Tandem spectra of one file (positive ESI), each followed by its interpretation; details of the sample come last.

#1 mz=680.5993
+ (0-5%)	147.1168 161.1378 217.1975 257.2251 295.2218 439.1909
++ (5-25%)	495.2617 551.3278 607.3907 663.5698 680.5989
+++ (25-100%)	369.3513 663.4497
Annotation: [M+NH4]+ of C45H74O3; a weak lead is CCCc1oc(CCCCCCCCC(=O)OC2CCC3(C)C(=CCC4C3CCC3(C)C(C(C)CCCC(C)C)CCC43)C2)c(C)c1C or something close to it. This scan alone may not settle the call. RT = 10.0 min.
Candidates for C45H74O3 [M+NH4]+, with the chance of each: CCCCCc1oc(CCCCCCC(=O)OC2CCC3(C)C(=CCC4C3CCC3(C)C(C(C)CCCC(C)C)CCC43)C2)c(C)c1C, p=12% | CCCc1oc(CCCCCCCCC(=O)OC2CCC3(C)C(=CCC4C3CCC3(C)C(C(C)CCCC(C)C)CCC43)C2)c(C)c1C, p=9% | not listed, p=79%
Peak assignments: 369.3513 C27H45+ | 663.5698 C45H75O3+ (NH3 lost) | 680.5989 precursor

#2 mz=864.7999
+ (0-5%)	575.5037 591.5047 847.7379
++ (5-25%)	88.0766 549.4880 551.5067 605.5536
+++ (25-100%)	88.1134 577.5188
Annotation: The ion is C54H106NO6+. Class: Glycerolipids. RT = 10.0 min.
Peak assignments: 549.4880 C35H65O4+ | 551.5067 C35H67O4+ | 577.5188 C37H69O4+ | 605.5536 C39H73O4+

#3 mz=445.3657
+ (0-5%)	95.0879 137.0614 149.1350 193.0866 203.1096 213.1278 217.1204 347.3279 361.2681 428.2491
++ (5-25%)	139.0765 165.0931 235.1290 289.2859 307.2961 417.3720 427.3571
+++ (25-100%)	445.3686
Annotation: The ion is C29H49O3+. This scan alone may not settle the call. RT = 10.0 min

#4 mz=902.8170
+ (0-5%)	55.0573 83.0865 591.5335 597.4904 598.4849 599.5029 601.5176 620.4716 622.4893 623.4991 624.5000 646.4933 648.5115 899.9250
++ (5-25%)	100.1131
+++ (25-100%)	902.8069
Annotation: Ion formula probably C57H108NO6+. RT = 10.1 min.
Peak assignments: 83.0865 C6H11+ | 591.5335 C38H71O4+

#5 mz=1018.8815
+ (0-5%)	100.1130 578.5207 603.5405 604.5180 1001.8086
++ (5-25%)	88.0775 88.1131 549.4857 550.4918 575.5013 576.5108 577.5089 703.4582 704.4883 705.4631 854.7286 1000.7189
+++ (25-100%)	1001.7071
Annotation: Ion formula probably C66H116NO6+. This scan alone may not settle the call. RT = 10.3 min

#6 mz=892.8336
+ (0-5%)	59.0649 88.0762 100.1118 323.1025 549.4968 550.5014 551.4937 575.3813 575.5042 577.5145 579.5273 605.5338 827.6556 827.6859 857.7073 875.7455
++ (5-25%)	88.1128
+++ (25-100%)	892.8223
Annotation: Ion formula probably C56H110NO6+. This scan alone may not settle the call. RT = 10.3 min

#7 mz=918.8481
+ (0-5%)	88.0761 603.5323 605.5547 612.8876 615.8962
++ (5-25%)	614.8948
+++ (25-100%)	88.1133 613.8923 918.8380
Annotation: Ion formula probably C58H112NO6+. RT = 10.3 min

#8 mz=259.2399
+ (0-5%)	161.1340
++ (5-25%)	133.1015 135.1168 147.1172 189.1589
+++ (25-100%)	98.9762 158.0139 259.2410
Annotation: No confident formula. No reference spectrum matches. RT = 10.6 min

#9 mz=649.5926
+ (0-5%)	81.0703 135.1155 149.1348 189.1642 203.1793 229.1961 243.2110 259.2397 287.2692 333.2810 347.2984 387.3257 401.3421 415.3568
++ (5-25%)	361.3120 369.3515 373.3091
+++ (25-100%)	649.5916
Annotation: A weak lead: CE 18:2, C45H76O2, [M+H]+. RT = 10.6 min.
Peak assignments: 81.0703 C6H9+ | 189.1642 C14H21+ | 203.1793 C15H23+ | 229.1961 C17H25+ | 243.2110 C18H27+ | 333.2810 C22H37O2+ | 361.3120 C24H41O2+ | 369.3515 C27H45+ | 373.3091 C25H41O2+ | 387.3257 C26H43O2+ | 401.3421 C27H45O2+ | 415.3568 C28H47O2+ | 649.5916 precursor

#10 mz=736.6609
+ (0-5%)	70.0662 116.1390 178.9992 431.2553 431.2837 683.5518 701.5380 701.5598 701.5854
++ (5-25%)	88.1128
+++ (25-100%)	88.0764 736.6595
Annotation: Fragments with one fitting formula: 88.1128 C5H14N+, 88.0764 C4H10NO+. Formula candidates: C49H86NO3+, score 0.66. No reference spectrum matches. RT = 10.6 min

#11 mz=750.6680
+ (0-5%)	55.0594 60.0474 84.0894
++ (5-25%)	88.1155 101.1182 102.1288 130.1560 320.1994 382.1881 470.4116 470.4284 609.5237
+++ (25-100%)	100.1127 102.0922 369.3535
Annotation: Fragments with one fitting formula: 102.1288 C6H16N+, 102.0922 C5H12NO+, 100.1127 C6H14N+. No confident formula. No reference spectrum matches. RT = 10.7 min

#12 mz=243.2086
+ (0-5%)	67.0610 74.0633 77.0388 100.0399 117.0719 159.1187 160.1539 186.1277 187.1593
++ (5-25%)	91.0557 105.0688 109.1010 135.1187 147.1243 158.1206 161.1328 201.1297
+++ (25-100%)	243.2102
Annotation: Fragments with one fitting formula: 109.1010 C8H13+, 100.0399 C4H6NO2+. No confident formula. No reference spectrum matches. RT = 10.9 min

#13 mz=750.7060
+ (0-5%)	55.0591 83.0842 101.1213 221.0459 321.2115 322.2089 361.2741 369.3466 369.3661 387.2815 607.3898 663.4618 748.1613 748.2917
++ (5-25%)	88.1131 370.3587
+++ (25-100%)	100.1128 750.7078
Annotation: Fragments with one fitting formula: 100.1128 C6H14N+, 88.1131 C5H14N+. No confident formula. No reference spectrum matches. RT = 10.9 min

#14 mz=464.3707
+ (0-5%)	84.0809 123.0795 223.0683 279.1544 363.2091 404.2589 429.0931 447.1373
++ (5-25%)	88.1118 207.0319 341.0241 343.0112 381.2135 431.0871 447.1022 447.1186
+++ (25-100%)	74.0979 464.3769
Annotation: Ion formula probably C28H50NO4+. This scan alone may not settle the call. RT = 11.0 min

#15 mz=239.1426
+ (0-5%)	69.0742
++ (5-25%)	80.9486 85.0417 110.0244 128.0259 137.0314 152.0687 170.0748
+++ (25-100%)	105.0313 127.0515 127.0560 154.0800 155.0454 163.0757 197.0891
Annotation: No confident formula. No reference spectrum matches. RT = 11.1 min

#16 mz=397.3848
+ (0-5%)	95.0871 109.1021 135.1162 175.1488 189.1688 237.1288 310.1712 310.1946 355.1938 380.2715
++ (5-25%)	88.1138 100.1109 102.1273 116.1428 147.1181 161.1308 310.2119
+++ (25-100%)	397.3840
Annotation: Ion formula probably C29H49+. This scan alone may not settle the call. RT = 11.2 min

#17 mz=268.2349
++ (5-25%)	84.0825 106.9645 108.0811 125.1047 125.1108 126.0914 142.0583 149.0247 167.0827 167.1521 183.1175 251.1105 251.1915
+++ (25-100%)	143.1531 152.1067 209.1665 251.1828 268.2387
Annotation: No confident formula. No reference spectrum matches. RT = 11.3 min

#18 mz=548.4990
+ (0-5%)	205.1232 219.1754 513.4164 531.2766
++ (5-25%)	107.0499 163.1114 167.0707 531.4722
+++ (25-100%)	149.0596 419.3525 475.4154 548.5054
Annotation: Likely Irganox 1076, CCCCCCCCCCCCCCCCCCOC(=O)CCc1cc(C(C)(C)C)c(O)c(C(C)(C)C)c1 or a close isomer (C35H62O3, [M+NH4]+). Class: Fatty Acyls. RT = 11.3 min.
Candidates for C35H62O3 [M+NH4]+, with the chance of each: Irganox 1076, CCCCCCCCCCCCCCCCCCOC(=O)CCc1cc(C(C)(C)C)c(O)c(C(C)(C)C)c1, p=45% | octadecyl 3-(2,3-ditert-butyl-4-hydroxyphenyl)propanoate, CCCCCCCCCCCCCCCCCCOC(=O)CCc1ccc(O)c(C(C)(C)C)c1C(C)(C)C, p=3% | not listed, p=52%
Peak assignments: 107.0499 C7H7O+ | 149.0596 C9H9O2+ | 163.1114 C11H15O+ | 167.0707 C9H11O3+ | 219.1754 C15H23O+ | 419.3525 C27H47O3+ | 475.4154 C31H55O3+ (C4H11N lost) | 548.5054 precursor

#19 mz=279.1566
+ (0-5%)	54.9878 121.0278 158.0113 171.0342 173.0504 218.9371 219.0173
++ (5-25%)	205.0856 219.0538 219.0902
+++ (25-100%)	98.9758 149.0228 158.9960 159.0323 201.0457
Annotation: Probably not a sample metabolite as such: calcium adduct ion, CaC10H27N2O4+. RT = 11.5 min

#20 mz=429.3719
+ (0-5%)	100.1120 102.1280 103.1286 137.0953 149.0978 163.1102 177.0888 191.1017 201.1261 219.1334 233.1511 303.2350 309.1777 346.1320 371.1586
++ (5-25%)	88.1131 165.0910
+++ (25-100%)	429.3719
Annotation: The ion is C29H49O2+. This scan alone may not settle the call. RT = 11.6 min.
Candidates for C29H48O2 [M+H]+, with the chance of each: CC(=CCCC(C)CCCC1(C)CCc2c(C)c(O)c(C)c(C)c2O1)CCCC(C)C, p=26% | C=C(C)C(CCC(C)CCCC(C)C)CCC1(C)CCc2c(C)c(O)c(C)c(C)c2O1, p=7% | not listed, p=67%
Peak assignments: 137.0953 C9H13O+ | 165.0910 C10H13O2+ | 429.3719 precursor

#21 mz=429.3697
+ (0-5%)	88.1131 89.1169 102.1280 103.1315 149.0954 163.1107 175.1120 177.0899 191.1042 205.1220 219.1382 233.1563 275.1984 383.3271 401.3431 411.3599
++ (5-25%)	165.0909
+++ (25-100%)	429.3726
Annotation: The ion is C29H49O2+. This scan alone may not settle the call. RT = 11.9 min.
Peak assignments: 149.0954 C10H13O+ | 165.0909 C10H13O2+ | 175.1120 C12H15O+ | 205.1220 C13H17O2+ | 219.1382 C14H19O2+ | 401.3431 C27H45O2+ (C2H4 lost) | 429.3726 precursor

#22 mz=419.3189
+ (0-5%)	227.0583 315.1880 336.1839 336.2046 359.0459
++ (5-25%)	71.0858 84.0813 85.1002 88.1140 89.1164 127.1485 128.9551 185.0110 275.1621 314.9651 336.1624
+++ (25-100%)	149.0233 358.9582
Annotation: Fragments with one fitting formula: 127.1485 C9H19+, 84.0813 C5H10N+, 71.0858 C5H11+. No confident formula. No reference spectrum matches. RT = 13.4 min

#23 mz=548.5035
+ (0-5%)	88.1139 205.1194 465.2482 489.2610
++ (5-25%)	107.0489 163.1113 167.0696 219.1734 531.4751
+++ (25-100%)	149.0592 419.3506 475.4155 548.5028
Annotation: Likely Irganox 1076, CCCCCCCCCCCCCCCCCCOC(=O)CCc1cc(C(C)(C)C)c(O)c(C(C)(C)C)c1 or a close isomer (C35H62O3, [M+NH4]+). Class: Fatty Acyls. RT = 14.2 min.
Candidates for C35H62O3 [M+NH4]+, with the chance of each: Irganox 1076, CCCCCCCCCCCCCCCCCCOC(=O)CCc1cc(C(C)(C)C)c(O)c(C(C)(C)C)c1, p=45% | octadecyl 3-(2,3-ditert-butyl-4-hydroxyphenyl)propanoate, CCCCCCCCCCCCCCCCCCOC(=O)CCc1ccc(O)c(C(C)(C)C)c1C(C)(C)C, p=3% | not listed, p=52%
Peak assignments: 107.0489 C7H7O+ | 149.0592 C9H9O2+ | 163.1113 C11H15O+ | 167.0696 C9H11O3+ | 219.1734 C15H23O+ | 419.3506 C27H47O3+ | 475.4155 C31H55O3+ (C4H11N lost) | 531.4751 C35H63O3+ (NH3 lost) | 548.5028 precursor

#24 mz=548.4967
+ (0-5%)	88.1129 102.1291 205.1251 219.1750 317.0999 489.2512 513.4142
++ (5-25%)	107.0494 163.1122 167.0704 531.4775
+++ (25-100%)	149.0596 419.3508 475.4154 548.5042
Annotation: Fragments with one fitting formula: 163.1122 C11H15O+, 107.0494 C7H7O+. No confident formula. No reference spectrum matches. RT = 16.6 min

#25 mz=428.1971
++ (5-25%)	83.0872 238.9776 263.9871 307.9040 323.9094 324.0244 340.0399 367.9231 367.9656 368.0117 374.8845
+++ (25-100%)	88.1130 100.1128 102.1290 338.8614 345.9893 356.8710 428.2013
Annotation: Fragments with one fitting formula: 100.1128 C6H14N+, 88.1130 C5H14N+. No confident formula. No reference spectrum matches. RT = 17.8 min

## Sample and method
Run details: method: reversed-phase LC-MS, positive mode, QTOF; run type: pooled QC
Study: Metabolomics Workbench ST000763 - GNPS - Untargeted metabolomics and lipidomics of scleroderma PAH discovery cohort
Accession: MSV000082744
